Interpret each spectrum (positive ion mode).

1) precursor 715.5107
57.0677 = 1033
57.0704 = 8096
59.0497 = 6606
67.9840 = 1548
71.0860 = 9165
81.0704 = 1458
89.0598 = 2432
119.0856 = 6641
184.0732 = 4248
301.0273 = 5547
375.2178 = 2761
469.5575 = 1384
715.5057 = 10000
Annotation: Ranked ion formulas (unconfirmed): C36H76O11P+ (85% of fragment height); C41H72NaO8+ (85% of fragment height); C38H76KO9+ (85% of fragment height). Small ions: 119.0856 C9H11+, 89.0598 C4H9O2+, 81.0704 C6H9+, 71.0860 C5H11+, 59.0497 C3H7O+, 57.0704 C4H9+.

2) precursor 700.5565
57.0340 = 733 "C3H5O+"
57.0705 = 7090 "C4H9+"
59.0496 = 6626 "C3H7O+"
69.0704 = 480 "C5H9+"
71.0860 = 10000 "C5H11+"
83.0858 = 386
89.0598 = 938 "C4H9O2+"
97.1020 = 402 "C7H13+"
113.1333 = 447 "C8H17+"
117.0914 = 1195 "C6H13O2+"
119.0861 = 601 "C9H11+"
Annotation: Likely formula C36H74O11 ([M+NH4]+, ion C36H78NO11+). Likely class: Organooxygen compounds. (p = 0.73).

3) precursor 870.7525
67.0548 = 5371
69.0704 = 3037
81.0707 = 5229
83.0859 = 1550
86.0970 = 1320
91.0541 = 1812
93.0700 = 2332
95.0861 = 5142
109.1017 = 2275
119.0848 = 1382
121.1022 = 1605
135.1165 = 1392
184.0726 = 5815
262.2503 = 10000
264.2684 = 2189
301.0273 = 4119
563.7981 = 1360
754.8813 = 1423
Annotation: Small ions: 135.1165 C10H15+, 109.1017 C8H13+, 95.0861 C7H11+, 93.0700 C7H9+, 91.0541 C7H7+, 86.0970 C5H12N+, 83.0859 C6H11+, 81.0707 C6H9+, 69.0704 C5H9+, 67.0548 C5H7+.

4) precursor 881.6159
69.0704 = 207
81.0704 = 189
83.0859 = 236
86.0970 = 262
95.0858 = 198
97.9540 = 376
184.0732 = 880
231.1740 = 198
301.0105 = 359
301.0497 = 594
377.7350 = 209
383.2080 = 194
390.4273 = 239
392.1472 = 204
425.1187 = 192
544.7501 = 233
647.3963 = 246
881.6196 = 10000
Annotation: Small ions: 95.0858 C7H11+, 86.0970 C5H12N+, 83.0859 C6H11+, 81.0704 C6H9+, 69.0704 C5H9+.

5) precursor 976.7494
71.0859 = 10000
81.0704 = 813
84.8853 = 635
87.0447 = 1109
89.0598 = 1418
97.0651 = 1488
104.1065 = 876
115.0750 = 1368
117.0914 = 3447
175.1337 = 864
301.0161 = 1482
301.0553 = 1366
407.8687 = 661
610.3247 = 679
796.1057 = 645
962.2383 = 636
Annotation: Small ions: 117.0914 C6H13O2+, 104.1065 C5H14NO+, 97.0651 C6H9O+, 89.0598 C4H9O2+, 87.0447 C4H7O2+, 81.0704 C6H9+, 71.0859 C5H11+.

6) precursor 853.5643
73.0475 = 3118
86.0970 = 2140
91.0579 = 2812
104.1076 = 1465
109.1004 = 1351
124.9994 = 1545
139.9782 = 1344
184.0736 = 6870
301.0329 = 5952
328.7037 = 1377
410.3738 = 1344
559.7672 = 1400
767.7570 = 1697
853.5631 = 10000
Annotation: Reads as siloxane background ion. This scan alone may not settle the call. (p = 0.93).

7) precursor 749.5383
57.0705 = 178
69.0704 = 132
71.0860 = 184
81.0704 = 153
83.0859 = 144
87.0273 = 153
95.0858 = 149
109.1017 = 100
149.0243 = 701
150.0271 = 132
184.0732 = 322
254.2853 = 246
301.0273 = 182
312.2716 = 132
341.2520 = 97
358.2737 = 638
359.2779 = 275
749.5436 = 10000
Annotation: Small ions: 109.1017 C8H13+, 95.0858 C7H11+, 83.0859 C6H11+, 81.0704 C6H9+, 71.0860 C5H11+, 69.0704 C5H9+, 57.0705 C4H9+.

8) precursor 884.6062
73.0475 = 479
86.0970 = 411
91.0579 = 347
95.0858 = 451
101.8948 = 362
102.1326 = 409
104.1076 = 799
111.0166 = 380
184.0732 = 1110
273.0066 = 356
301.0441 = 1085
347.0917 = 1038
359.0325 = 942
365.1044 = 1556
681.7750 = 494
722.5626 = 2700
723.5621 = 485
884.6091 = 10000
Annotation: Small ions: 104.1076 C5H14NO+, 95.0858 C7H11+, 86.0970 C5H12N+.

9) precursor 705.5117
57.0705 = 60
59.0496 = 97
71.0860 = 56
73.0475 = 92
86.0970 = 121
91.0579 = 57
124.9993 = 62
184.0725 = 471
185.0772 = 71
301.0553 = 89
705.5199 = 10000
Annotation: Small ions: 86.0970 C5H12N+, 71.0860 C5H11+, 59.0496 C3H7O+, 57.0705 C4H9+.

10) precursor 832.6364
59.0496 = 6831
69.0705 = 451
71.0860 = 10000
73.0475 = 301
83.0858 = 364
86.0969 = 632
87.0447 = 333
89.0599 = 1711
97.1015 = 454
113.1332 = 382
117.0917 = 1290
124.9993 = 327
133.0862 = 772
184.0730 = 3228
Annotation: Small ions: 133.0862 C6H13O3+, 117.0917 C6H13O2+, 89.0599 C4H9O2+, 86.0969 C5H12N+, 71.0860 C5H11+, 59.0496 C3H7O+.

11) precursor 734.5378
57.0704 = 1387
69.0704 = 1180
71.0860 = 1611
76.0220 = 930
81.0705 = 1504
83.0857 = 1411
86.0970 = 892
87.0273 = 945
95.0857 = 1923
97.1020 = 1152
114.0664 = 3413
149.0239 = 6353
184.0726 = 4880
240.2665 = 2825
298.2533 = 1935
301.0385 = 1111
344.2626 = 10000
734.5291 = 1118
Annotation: Small ions: 114.0664 C4H8N3O+, 97.1020 C7H13+, 95.0857 C7H11+, 86.0970 C5H12N+, 83.0857 C6H11+, 81.0705 C6H9+, 71.0860 C5H11+, 69.0704 C5H9+, 57.0704 C4H9+.

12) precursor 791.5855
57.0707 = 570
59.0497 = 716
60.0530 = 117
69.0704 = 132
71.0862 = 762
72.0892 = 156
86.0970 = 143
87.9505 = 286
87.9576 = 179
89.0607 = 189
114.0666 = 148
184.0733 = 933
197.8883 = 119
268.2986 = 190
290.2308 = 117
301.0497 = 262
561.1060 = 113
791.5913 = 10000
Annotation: Small ions: 86.0970 C5H12N+, 71.0862 C5H11+, 69.0704 C5H9+, 59.0497 C3H7O+, 57.0707 C4H9+.

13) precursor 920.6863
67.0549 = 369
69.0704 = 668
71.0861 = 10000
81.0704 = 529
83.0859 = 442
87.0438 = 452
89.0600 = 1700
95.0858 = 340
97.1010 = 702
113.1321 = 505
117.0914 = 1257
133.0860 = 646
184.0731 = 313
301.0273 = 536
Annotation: Small ions: 133.0860 C6H13O3+, 117.0914 C6H13O2+, 113.1321 C8H17+, 97.1010 C7H13+, 89.0600 C4H9O2+, 81.0704 C6H9+, 71.0861 C5H11+, 69.0704 C5H9+.

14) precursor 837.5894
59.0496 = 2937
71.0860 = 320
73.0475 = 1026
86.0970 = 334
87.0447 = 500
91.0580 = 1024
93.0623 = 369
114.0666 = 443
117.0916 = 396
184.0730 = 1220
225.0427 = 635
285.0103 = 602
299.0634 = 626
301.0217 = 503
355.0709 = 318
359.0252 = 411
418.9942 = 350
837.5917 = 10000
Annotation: Small ions: 117.0916 C6H13O2+, 87.0447 C4H7O2+, 86.0970 C5H12N+, 71.0860 C5H11+, 59.0496 C3H7O+.

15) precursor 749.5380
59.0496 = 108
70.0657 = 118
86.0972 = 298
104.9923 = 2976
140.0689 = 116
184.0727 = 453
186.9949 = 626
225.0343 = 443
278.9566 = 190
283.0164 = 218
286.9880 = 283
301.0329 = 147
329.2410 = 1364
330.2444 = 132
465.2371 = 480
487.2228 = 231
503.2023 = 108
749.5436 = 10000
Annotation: Ion formula probably C38H78NaO12+. This ion alone may not settle the call.

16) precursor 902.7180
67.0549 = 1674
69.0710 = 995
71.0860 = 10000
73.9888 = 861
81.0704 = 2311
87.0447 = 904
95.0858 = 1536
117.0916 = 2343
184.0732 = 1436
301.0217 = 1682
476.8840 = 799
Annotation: Small ions: 117.0916 C6H13O2+, 95.0858 C7H11+, 87.0447 C4H7O2+, 81.0704 C6H9+, 71.0860 C5H11+, 67.0549 C5H7+.

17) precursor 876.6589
67.0549 = 483 "C5H7+"
69.0704 = 703 "C5H9+"
71.0859 = 10000 "C5H11+"
81.0703 = 631 "C6H9+"
83.0858 = 438 "C6H11+"
87.0445 = 568 "C4H7O2+"
89.0606 = 1897 "C4H9O2+"
95.0856 = 610 "C7H11+"
97.1020 = 419 "C7H13+"
113.1334 = 401 "C8H17+"
117.0913 = 1302 "C6H13O2+"
133.0862 = 582 "C6H13O3+"
184.0731 = 334
Annotation: Ion formula probably C44H94NO15+. (p = 0.60).

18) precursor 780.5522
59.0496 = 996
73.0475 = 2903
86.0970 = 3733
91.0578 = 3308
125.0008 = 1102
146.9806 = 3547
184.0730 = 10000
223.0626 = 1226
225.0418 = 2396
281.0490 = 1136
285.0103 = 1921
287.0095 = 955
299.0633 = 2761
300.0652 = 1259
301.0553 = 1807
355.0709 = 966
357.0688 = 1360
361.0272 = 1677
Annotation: Small ions: 86.0970 C5H12N+, 59.0496 C3H7O+.

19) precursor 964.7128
69.0704 = 787 "C5H9+"
71.0859 = 10000 "C5H11+"
81.0704 = 811 "C6H9+"
83.0859 = 589 "C6H11+"
87.0273 = 605
87.0447 = 683 "C4H7O2+"
89.0607 = 1987 "C4H9O2+"
97.1020 = 696 "C7H13+"
111.1171 = 449 "C8H15+"
117.0916 = 1223 "C6H13O2+"
133.0860 = 1095 "C6H13O3+"
207.1131 = 438
240.2669 = 1282
298.2544 = 479 "C21H32N+"
301.0441 = 742
344.2621 = 3230
535.9722 = 432
695.9622 = 467
Annotation: Ion formula probably C48H102NO17+. This spectrum alone may not be enough to confirm it. (p = 0.66).
Possible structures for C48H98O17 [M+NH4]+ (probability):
CC(O)COC(C)COC(C)COC(C)COC(C)COC(C)COC(C)COC(C)COC(C)COC(C)COC(C)COC(C)COC(C)COC(C)COC(C)COC(C)CO 0.45
not listed 0.55

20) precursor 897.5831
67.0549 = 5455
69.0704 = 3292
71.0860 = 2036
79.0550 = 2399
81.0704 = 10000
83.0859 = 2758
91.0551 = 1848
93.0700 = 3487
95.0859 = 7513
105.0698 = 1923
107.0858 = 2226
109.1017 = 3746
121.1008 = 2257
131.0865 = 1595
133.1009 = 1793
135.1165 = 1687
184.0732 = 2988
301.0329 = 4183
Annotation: Small ions: 135.1165 C10H15+, 133.1009 C10H13+, 121.1008 C9H13+, 109.1017 C8H13+, 107.0858 C8H11+, 105.0698 C8H9+, 95.0859 C7H11+, 93.0700 C7H9+, 91.0551 C7H7+, 83.0859 C6H11+, 81.0704 C6H9+, 79.0550 C6H7+, 71.0860 C5H11+, 69.0704 C5H9+, 67.0549 C5H7+.

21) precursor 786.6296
55.0548 = 359
57.0340 = 790 "C3H5O+"
57.0705 = 6826 "C4H9+"
59.0496 = 7690 "C3H7O+"
69.0704 = 460 "C5H9+"
71.0860 = 10000 "C5H11+"
83.0859 = 348
86.0968 = 468
97.1020 = 460 "C7H13+"
113.1334 = 363
117.0914 = 1357 "C6H13O2+"
124.9993 = 303
184.0728 = 1987 "C9H12O4+•"
Annotation: Likely formula C41H84O12 ([M+NH4]+, ion C41H88NO12+). Likely class: Organooxygen compounds. (p = 0.80).
Possible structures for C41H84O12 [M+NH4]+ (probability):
CCCCCCCCOCC(C)OCC(C)OCC(C)OCC(C)OCC(C)OCC(C)OCC(C)OCC(C)OCC(C)OCC(C)OCC(C)O (in silico) 0.15
not listed 0.85

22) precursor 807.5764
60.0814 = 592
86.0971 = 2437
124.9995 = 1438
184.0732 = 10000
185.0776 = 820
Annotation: A weak lead: PC 38:6, C46H80NO8P, [M+H]+. What was isolated is the M+1 isotope of that ion. (p = 0.56).

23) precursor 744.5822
55.0548 = 334
57.0339 = 645 "C3H5O+"
57.0705 = 7329 "C4H9+"
59.0496 = 6304 "C3H7O+"
69.0705 = 422 "C5H9+"
71.0860 = 10000 "C5H11+"
83.0859 = 319
89.0606 = 1221 "C4H9O2+"
97.1019 = 424 "C7H13+"
113.1333 = 367
117.0914 = 1220 "C6H13O2+"
133.0856 = 429 "C6H13O3+"
184.0725 = 450
Annotation: Likely formula C38H78O12 ([M+NH4]+, ion C38H82NO12+). Likely class: Organooxygen compounds. (p = 0.85).
Possible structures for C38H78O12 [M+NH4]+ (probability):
CCCCCCCCCCCCOCC(C)OCC(C)OCC(C)OCC(C)OCCOCCOCCOCCOCCOCCOCCO (in silico) 0.15
not listed 0.85

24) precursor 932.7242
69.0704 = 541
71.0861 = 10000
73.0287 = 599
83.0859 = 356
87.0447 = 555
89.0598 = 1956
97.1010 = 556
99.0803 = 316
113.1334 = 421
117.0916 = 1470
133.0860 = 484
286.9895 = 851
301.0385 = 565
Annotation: Small ions: 117.0916 C6H13O2+, 97.1010 C7H13+, 89.0598 C4H9O2+, 87.0447 C4H7O2+, 73.0287 C3H5O2+, 71.0861 C5H11+, 69.0704 C5H9+.

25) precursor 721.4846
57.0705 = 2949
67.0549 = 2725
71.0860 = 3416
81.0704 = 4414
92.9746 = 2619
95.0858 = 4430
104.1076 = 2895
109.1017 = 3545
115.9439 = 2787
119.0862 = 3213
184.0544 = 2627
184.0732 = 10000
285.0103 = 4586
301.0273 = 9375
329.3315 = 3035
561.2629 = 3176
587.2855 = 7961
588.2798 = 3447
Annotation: Small ions: 119.0862 C9H11+, 109.1017 C8H13+, 104.1076 C5H14NO+, 95.0858 C7H11+, 81.0704 C6H9+, 71.0860 C5H11+, 67.0549 C5H7+, 57.0705 C4H9+.

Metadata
Source given for the study: Rattus norvegicus
Acquired on: Thermo Q Exactive HF-X Orbitrap
This injection: method: positive ion mode, reversed phase HSS T3; material: Rat H9C2 cell line; chromatography: Reversed phase; ACQUITY UPLC HSS T3 (100 x 2.1mm,1.8um)
Title: The metabolic effects of succinylation and desuccinylation of HADHB at lysine 292
Repository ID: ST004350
